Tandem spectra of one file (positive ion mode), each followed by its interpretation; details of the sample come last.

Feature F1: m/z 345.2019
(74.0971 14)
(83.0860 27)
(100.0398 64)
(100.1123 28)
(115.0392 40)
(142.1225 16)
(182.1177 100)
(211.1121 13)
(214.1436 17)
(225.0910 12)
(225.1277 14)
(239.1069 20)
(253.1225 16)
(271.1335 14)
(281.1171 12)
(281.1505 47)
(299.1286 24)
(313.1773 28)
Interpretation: [M+H]+ of C16H28N2O6; a weak lead is COC(=O)CCC(=O)NCCCCCCNC(=O)CCC(=O)OC or something close to it. Estimated probability 0.51. RT 246 s.
Annotated peaks: 74.0971: C4H12N+ | 83.0860: C6H11+ | 100.0398: C4H6NO2+ | 100.1123: C6H14N+ | 115.0392: C5H7O3+ | 142.1225: C8H16NO+ | 182.1177: C10H16NO2+ loss of C6H13NO4 | 211.1121: C15H15O+ loss of CH14N2O5 | 214.1436: C11H20NO3+ loss of C5H9NO3 | 281.1505: C14H21N2O4+ loss of C2H8O2 | 313.1773: C15H25N2O5+ loss of CH4O
Possible structures for C16H28N2O6 [M+H]+ (probability): COC(=O)CCC(=O)NCCCCCCNC(=O)CCC(=O)OC, p=0.16 | other, p=0.84

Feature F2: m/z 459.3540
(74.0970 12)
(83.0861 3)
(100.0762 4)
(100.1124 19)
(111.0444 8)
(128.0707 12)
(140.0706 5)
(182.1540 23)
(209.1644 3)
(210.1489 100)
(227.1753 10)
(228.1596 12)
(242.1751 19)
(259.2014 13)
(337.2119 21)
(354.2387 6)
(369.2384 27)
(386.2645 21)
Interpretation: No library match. Tentative formulas, best first: C23H47N4O5+ 0.18. Fragments with one fitting formula: 140.0706 C7H10NO2+, 128.0707 C6H10NO2+, 111.0444 C6H7O2+, 100.1124 C6H14N+, 74.0970 C4H12N+. RT 247 s.

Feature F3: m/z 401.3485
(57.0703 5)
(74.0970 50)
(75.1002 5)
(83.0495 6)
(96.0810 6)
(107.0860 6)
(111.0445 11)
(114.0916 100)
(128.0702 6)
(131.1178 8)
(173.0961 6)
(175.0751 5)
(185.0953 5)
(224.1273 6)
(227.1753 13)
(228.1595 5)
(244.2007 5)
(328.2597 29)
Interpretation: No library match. Tentative formulas, best first: C21H45N4O3+ 0.12. Fragments with one fitting formula: 173.0961 C12H13O+, 131.1178 C6H15N2O+, 114.0916 C6H12NO+, 111.0445 C6H7O2+, 107.0860 C8H11+, 96.0810 C6H10N+, 83.0495 C5H7O+, 74.0970 C4H12N+, 57.0703 C4H9+. RT 248 s.

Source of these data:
Source given for the study: environmental samples
Instrument: Q Exactive HF
Preparation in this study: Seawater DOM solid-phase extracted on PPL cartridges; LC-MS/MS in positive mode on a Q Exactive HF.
Setting: incubation experiment E3
Extract: PPL solid-phase extraction
Method: LC-MS/MS positive mode, Q Exactive HF
Material: seawater dissolved organic matter
Project: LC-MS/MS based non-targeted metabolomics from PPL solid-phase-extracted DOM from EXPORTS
Tags: DOM, LC-MS/MS
Accession: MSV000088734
